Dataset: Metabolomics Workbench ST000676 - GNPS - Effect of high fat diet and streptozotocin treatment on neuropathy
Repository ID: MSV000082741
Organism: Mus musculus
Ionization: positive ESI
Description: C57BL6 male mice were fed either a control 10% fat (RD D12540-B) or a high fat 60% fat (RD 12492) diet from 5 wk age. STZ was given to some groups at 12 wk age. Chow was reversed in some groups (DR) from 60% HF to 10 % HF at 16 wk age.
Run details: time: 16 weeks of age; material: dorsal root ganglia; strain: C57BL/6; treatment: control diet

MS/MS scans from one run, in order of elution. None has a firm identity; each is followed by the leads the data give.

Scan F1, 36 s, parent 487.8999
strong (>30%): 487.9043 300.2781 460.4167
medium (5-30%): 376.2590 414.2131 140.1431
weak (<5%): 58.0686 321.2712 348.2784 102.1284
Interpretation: Fragments with one fitting formula: 140.1431 C9H18N+, 102.1284 C6H16N+. No confident formula. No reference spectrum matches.

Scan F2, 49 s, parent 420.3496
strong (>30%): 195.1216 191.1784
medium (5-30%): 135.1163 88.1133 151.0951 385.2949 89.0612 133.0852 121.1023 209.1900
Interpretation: Fragments with one fitting formula: 135.1163 C10H15+. No confident formula. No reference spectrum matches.

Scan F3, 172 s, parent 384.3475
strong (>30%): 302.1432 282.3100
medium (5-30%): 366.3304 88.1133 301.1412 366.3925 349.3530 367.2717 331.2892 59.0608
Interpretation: Fragments with one fitting formula: 59.0608 C2H7N2+. No confident formula. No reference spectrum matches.

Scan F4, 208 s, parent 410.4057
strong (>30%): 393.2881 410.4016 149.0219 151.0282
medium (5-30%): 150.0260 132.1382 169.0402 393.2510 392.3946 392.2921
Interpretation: Neutral losses: H2O to 392.3946. Fragments with one fitting formula: 132.1382 C7H18NO+. No confident formula. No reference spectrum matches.

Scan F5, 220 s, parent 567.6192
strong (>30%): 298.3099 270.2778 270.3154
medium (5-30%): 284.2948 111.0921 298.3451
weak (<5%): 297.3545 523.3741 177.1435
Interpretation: Fragments with one fitting formula: 111.0921 C6H11N2+. Candidate ion formulas, none certain: C37H79N2O+, score 0.34. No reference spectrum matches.

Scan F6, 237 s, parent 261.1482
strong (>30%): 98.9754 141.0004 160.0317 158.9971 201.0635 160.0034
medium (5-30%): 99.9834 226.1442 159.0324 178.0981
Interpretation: No confident formula. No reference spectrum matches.

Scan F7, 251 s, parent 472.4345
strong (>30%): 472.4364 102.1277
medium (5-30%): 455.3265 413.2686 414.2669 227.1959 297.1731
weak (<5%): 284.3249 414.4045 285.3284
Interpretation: Fragments with one fitting formula: 102.1277 C6H16N+. Candidate ion formulas, none certain: C28H58NO4+, score 0.13. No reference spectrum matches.

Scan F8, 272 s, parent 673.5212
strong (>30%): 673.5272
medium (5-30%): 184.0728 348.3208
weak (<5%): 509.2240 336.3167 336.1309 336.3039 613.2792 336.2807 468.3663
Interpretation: Ion formula probably C37H74N2O6P+. This ion alone may not settle the call.

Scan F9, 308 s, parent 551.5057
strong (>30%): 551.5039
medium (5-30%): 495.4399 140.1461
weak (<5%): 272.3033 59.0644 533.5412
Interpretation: Ion formula probably C36H63N4+.

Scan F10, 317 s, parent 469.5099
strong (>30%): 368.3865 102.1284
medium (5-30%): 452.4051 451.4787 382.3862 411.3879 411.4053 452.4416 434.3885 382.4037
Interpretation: Fragments with one fitting formula: 102.1284 C6H16N+. Candidate ion formulas, none certain: C30H65N2O+, score 0.19. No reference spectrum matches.

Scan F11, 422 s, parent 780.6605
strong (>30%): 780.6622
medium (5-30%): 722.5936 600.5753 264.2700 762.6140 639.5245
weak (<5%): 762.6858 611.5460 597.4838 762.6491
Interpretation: Neutral losses: H2O to 762.6491. No confident formula. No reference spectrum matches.

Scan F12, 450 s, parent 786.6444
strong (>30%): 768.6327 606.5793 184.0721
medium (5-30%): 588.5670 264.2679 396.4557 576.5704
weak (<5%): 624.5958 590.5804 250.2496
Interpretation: Neutral losses: H2O to 768.6327, C6H12O6 to 606.5793. No confident formula. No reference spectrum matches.

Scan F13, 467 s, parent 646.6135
strong (>30%): 646.6126 [C42H80NO3+ precursor]
medium (5-30%): 628.5994 [C42H78NO2+ (loss of H2O)] 264.2695 [C18H34N+] 368.4276 616.6063 [C41H78NO2+ (loss of CH2O)]
weak (<5%): 252.2664 282.2818 290.2820 [C20H36N+] 262.2532 [C18H32N+] 611.5823
Interpretation: Ion formula probably C42H80NO3+. This scan alone may not settle the call. Confidence 0.72.

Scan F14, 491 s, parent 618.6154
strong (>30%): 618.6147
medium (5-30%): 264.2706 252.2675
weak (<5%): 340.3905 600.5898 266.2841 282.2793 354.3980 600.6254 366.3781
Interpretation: Ion formula probably C41H80NO2+. This ion alone may not settle the call.

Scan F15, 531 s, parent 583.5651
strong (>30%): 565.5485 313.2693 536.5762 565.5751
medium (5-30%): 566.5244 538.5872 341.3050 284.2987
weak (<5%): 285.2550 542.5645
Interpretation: Composition C37H75O4+; not identified further. This scan alone may not settle the call.

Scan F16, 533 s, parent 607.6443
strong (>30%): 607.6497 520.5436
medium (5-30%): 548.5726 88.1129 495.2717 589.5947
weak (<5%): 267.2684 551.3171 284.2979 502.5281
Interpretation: Neutral losses: C3H9N to 548.5726. Fragments with one fitting formula: 88.1129 C5H14N+. Candidate ion formulas, none certain: C40H83N2O+, score 0.16. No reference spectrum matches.

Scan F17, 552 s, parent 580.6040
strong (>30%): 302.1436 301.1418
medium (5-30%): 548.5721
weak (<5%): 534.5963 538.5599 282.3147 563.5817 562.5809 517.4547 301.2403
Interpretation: Ion formula probably C38H78NO2+. Some main peaks are unassigned, so the spectrum may be mixed.

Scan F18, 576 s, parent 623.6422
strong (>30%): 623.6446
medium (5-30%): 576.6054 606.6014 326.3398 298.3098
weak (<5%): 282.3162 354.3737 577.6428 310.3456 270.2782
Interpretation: Candidate ion formulas, none certain: C40H83N2O2+, score 0.40. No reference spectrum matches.

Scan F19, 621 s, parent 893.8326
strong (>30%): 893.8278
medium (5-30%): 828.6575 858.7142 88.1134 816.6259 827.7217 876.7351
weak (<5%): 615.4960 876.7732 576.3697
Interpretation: Ion formula probably C56H110NO6+. The selected precursor is its M+1 isotope peak.

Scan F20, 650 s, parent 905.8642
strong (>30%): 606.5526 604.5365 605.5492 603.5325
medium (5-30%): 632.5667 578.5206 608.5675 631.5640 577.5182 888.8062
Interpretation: Ion formula probably C57H113N2O5+. This ion alone may not settle the call.
